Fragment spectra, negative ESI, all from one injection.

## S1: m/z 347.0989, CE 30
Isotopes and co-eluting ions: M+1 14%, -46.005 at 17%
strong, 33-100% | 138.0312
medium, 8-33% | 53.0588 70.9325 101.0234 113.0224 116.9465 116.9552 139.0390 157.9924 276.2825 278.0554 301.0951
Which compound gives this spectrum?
The ion is C14H19O10-. Likely class: Organooxygen compounds. This scan alone may not settle the call. Confidence 0.98. tR 323 s.
Assigned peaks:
m/z 101.0234 C4H5O3-
m/z 113.0224 C5H5O3-
m/z 139.0390 C7H7O3-

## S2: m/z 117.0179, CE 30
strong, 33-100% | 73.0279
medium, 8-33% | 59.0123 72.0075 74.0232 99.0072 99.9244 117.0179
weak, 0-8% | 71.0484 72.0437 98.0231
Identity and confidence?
Precursor loses CO2 to 73.0279. Small ions: 73.0279 C3H5O2-, 72.0075 C2H2NO2-, 59.0123 C2H3O2-. The spectrum may be mixed. tR 324 s.

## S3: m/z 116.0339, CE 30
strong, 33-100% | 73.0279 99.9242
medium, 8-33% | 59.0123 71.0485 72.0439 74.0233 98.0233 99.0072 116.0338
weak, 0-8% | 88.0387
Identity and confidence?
Likely formula C4H7NO3 ([M-H]-, ion C4H6NO3-). This scan alone may not settle the call. Confidence 0.90. The spectrum may be mixed. tR 324 s.
Assigned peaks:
m/z 59.0123 C2H3O2- (C2H3NO lost)
m/z 72.0439 C3H6NO- (CO2 lost)
m/z 73.0279 C3H5O2- (HNCO lost)
m/z 74.0233 C2H4NO2- (C2H2O lost)
m/z 88.0387 C3H6NO2- (CO lost)
m/z 98.0233 C4H4NO2- (H2O lost)
m/z 99.0072 C4H3O3- (NH3 lost)
m/z 116.0338 C4H6NO3- precursor
Chance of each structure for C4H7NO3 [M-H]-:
0.44 Succinamic acid, NC(=O)CCC(=O)O
0.05 3-amino-2-methyl-3-oxopropanoic acid, CC(C(N)=O)C(=O)O
0.51 none of these

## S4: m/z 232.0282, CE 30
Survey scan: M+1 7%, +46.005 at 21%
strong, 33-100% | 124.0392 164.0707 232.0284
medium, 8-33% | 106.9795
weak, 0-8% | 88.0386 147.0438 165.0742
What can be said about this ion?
Best ion formula, uncertain: C8H10NO5S-. Confidence 0.72. tR 324 s.
Assigned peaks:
m/z 88.0386 C3H6NO2- (C5H4O3S lost)
m/z 106.9795 C2H3O3S- (C6H7NO2 lost)
m/z 124.0392 C6H6NO2- (C2H4O3S lost)
m/z 232.0284 C8H10NO5S- precursor

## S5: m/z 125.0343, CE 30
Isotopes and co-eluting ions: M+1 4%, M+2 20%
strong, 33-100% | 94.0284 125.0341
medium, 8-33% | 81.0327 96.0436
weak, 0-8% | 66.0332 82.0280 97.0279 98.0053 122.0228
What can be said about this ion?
Likely formula C5H6N2O2 ([M-H]-, ion C5H5N2O2-). tR 325 s.

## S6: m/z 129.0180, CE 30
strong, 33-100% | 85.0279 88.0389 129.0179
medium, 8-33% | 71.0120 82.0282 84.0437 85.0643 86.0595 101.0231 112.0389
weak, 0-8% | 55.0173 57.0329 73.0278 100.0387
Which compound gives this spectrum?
The ion is C5H5O4-. This scan alone may not settle the call. The spectrum may be mixed. tR 325 s.

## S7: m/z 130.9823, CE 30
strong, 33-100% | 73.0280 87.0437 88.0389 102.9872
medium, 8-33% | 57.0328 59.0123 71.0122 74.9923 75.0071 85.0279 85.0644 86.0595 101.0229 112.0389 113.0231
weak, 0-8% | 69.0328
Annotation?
Precursor loses CO to 102.9872. The spectrum may be mixed. tR 326 s.

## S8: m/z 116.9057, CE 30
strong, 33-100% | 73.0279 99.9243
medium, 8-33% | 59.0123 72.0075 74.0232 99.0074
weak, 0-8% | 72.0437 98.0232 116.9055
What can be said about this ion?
No annotation. The spectrum may be mixed. tR 326 s.

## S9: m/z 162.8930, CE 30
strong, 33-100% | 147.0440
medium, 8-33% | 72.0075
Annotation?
Best ion formula, uncertain: C2Cl3O2-. What was isolated is the M+2 isotope of that ion. The spectrum may be mixed. tR 326 s.

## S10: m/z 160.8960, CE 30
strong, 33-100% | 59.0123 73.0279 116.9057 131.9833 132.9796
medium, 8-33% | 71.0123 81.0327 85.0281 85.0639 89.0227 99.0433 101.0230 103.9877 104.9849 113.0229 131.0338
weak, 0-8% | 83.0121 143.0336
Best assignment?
The ion is C2Cl3O2-. Some main peaks are unassigned, so the spectrum may be mixed. The spectrum may be mixed. tR 326 s.

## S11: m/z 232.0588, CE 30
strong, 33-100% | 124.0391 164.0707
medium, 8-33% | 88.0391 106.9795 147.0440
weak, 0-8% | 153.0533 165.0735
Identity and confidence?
Likely Phenylalanine, NC(Cc1ccccc1)C(=O)O (C9H11NO2, [M-H+HCOONa]-). Likely class: Carboxylic acids and derivatives. Another ion of the same compound would help confirm this. Confidence 0.81. The spectrum may be mixed. tR 326 s.
Assigned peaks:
m/z 88.0391 C3H6NO2- (C7H5NaO2 lost)
m/z 124.0391 C6H6NO2- (C4H5NaO2 lost)
m/z 147.0440 C9H7O2- from *C(Cc1ccccc1)C(=O)O
m/z 164.0707 C9H10NO2- (CHNaO2 lost)

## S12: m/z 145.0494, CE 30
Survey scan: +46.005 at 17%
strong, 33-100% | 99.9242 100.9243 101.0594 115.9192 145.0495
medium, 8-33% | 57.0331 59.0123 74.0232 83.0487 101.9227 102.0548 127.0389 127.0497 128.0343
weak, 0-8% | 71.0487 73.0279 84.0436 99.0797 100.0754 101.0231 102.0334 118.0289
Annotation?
Precursor loses H2O to 127.0389, CO2 to 101.0594, C2H2O3 to 71.0487. Small ions: 74.0232 C2H4NO2-, 73.0279 C3H5O2-, 59.0123 C2H3O2-, 57.0331 C3H5O-. tR 327 s.

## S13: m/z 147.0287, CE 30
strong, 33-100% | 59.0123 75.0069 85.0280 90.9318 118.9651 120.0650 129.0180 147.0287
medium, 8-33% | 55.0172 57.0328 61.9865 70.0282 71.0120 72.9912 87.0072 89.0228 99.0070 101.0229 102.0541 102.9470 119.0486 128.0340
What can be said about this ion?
Best ion formula, uncertain: C5H7O5-. Confidence 0.71. The spectrum may be mixed. tR 327 s.
Assigned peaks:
m/z 55.0172 C3H3O- (C2H4O4 lost)
m/z 57.0328 C3H5O- (C2H2O4 lost)
m/z 59.0123 C2H3O2- (C3H4O3 lost)
m/z 71.0120 C3H3O2- (C2H4O3 lost)
m/z 72.9912 C2HO3- (C3H6O2 lost)
m/z 75.0069 C2H3O3- (C3H4O2 lost)
m/z 85.0280 C4H5O2- (CH2O3 lost)
m/z 87.0072 C3H3O3- (C2H4O2 lost)
m/z 89.0228 C3H5O3- (C2H2O2 lost)
m/z 99.0070 C4H3O3- (CH4O2 lost)
m/z 101.0229 C4H5O3- (CH2O2 lost)
m/z 129.0180 C5H5O4- (H2O lost)
m/z 147.0287 C5H7O5- precursor

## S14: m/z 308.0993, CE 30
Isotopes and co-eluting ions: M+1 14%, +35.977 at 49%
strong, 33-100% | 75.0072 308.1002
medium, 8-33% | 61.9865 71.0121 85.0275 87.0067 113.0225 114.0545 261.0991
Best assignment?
Small ions: 87.0067 C3H3O3-, 75.0072 C2H3O3-, 71.0121 C3H3O2-. tR 327 s.

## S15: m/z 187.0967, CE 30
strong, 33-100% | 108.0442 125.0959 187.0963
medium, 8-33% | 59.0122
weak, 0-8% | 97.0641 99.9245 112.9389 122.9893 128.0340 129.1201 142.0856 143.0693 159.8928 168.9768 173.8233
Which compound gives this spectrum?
Tentatively Azelaic acid, O=C(O)CCCCCCCC(=O)O (C9H16O4, [M-H]-). Likely class: Fatty Acyls. Confidence 0.51. tR 327 s.
Assigned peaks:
m/z 59.0122 C2H3O2- (C7H12O2 lost)
m/z 97.0641 C6H9O- (C3H6O3 lost)
m/z 125.0959 C8H13O- (CH2O3 lost)
m/z 143.0693 C7H11O3- (C2H4O lost)
m/z 187.0963 C9H15O4- precursor
Chance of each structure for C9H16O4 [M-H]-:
0.51 Azelaic acid, O=C(O)CCCCCCCC(=O)O
0.06 3-ethylheptanedioic acid, CCC(CCCC(=O)O)CC(=O)O
0.05 3,4-dimethylheptanedioic acid, CC(CCC(=O)O)C(C)CC(=O)O
0.38 none of these

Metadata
Source: Mus musculus
Instrument: Thermo Q Exactive Orbitrap
Study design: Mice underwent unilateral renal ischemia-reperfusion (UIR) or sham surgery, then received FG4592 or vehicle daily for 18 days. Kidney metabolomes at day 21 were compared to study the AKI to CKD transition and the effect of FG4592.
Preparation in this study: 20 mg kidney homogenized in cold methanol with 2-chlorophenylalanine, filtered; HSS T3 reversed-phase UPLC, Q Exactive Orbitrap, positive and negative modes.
Method: negative mode
Time: day 21 after surgery
Material: kidney
Strain: C57BL/6
Treatment: unilateral ischemia-reperfusion (UIR)
Study: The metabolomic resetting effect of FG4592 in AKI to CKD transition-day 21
